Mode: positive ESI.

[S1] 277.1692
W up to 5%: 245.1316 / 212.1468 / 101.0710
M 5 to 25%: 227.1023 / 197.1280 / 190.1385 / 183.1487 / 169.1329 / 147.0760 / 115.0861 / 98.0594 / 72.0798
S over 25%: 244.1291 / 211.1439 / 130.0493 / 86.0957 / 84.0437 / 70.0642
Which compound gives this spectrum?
Small ions: 169.1329 C9H17N2O+, 86.0957 C5H12N+, 84.0437 C4H6NO+, 72.0798 C4H10N+, 70.0642 C4H8N+. Commonly read as 86.0957 (leucine or isoleucine immonium), 84.0437 (glutamate or glutamine fragment), 70.0642 (proline immonium), though other structures fit. tR 3.8 min.

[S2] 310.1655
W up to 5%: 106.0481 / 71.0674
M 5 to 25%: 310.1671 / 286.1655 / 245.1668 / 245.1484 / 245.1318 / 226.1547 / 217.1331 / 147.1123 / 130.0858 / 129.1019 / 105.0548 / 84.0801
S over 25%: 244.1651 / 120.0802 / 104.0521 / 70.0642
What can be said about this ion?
Small ions: 147.1123 C6H15N2O2+, 130.0858 C6H12NO2+, 129.1019 C6H13N2O+, 84.0801 C5H10N+, 70.0642 C4H8N+. Commonly read as 84.0801 (lysine or pipecolate immonium), 70.0642 (proline immonium), though other structures fit. tR 3.9 min.

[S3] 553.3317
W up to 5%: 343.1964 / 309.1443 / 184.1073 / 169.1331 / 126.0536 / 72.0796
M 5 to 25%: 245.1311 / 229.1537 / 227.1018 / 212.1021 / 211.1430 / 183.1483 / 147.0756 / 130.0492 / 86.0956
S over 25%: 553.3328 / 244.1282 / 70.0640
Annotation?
Assigned ions: 244.1282 C10H18N3O4+, 70.0640 C4H8N+. Tentatively CC(C)CC(N)C(=O)N1CCCC1C(=O)NC(C(=O)N1CCCC1C(=O)NC(CCC(N)=O)C(=O)O)C(C)C or a related isomer (C26H44N6O7, [M+H]+). (p = 0.52). tR 3.9 min.
Possible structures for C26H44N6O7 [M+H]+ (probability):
CC(C)CC(N)C(=O)N1CCCC1C(=O)NC(C(=O)N1CCCC1C(=O)NC(CCC(N)=O)C(=O)O)C(C)C 52%
something else 48%

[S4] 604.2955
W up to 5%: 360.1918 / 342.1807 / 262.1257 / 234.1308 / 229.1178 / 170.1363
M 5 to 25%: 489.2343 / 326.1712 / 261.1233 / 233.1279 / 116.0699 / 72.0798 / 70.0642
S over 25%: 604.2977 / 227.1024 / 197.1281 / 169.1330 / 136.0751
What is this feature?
Peaks explained: 227.1024 C10H15N2O4+, 169.1330 C9H17N2O+. Likely beta-casochemotide-1, CC(C)C(NC(=O)C1CCCN1C(=O)C(N)Cc1ccc(O)cc1)C(=O)NC(CCC(=O)O)C(=O)N1CCCC1C(=O)O or a close isomer (C29H41N5O9, [M+H]+). Class: Polypeptides. (p = 0.77). tR 4.0 min.
Possible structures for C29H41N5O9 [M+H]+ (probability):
beta-casochemotide-1, CC(C)C(NC(=O)C1CCCN1C(=O)C(N)Cc1ccc(O)cc1)C(=O)NC(CCC(=O)O)C(=O)N1CCCC1C(=O)O 77%
something else 23%

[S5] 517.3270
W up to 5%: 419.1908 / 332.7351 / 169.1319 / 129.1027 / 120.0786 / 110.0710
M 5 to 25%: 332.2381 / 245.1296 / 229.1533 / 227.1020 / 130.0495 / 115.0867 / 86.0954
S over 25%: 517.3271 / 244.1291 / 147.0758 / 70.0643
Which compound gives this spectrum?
Small ions: 147.0758 C5H11N2O3+, 130.0495 C5H8NO3+, 115.0867 C5H11N2O+, 86.0954 C5H12N+, 70.0643 C4H8N+. Commonly read as 86.0954 (leucine or isoleucine immonium), 70.0643 (proline immonium), though other structures fit. tR 4.0 min.

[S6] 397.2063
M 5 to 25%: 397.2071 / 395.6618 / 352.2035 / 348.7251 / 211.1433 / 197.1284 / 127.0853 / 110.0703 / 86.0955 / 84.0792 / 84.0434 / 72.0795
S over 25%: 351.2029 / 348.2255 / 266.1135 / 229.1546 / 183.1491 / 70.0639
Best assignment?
Main product ions: 127.0853 C6H11N2O+, 110.0703 C5H8N3+, 86.0955 C5H12N+, 84.0434 C4H6NO+, 72.0795 C4H10N+, 70.0639 C4H8N+. C18H29N4O6+; most likely C18H28N4O6 as [M+H]+. No structure assigned. (p = 0.86). tR 4.0 min.
Possible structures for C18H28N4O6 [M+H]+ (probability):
CCC(C)C(NC(=O)C1CCCN1C(=O)CNC(=O)C1CCC(=O)N1)C(=O)O (in silico) 11%
CC(C)CC(NC(=O)C1CCCN1C(=O)CNC(=O)C1CCC(=O)N1)C(=O)O (in silico) 3%
something else 86%

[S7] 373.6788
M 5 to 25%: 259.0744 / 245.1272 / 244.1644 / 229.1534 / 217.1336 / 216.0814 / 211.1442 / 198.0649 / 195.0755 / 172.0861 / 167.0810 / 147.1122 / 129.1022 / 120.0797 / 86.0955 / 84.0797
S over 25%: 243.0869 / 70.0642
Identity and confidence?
Small ions: 172.0861 C10H10N3+, 167.0810 C8H11N2O2+, 129.1022 C6H13N2O+, 86.0955 C5H12N+, 70.0642 C4H8N+. Commonly read as 70.0642 (proline immonium), though other structures fit. tR 4.0 min.

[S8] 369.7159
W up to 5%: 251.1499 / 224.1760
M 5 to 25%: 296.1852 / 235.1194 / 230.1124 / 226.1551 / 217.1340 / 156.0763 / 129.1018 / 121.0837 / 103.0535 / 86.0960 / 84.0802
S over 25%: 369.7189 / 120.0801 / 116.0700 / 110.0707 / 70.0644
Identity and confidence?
Small ions: 129.1018 C6H13N2O+, 116.0700 C5H10NO2+, 110.0707 C5H8N3+, 84.0802 C5H10N+, 70.0644 C4H8N+. Commonly read as 110.0707 (histidine immonium), 70.0644 (proline immonium), though other structures fit. tR 4.1 min.

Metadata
Organism or sample type: Burkholderia
Mass spectrometer: impact
Sample: strain: Burkholderia multivorans ATCC 17616; medium: LB; time: 24 h; extract: solid-phase extraction
Project: Burkholderia trimethoprim LB
Accession: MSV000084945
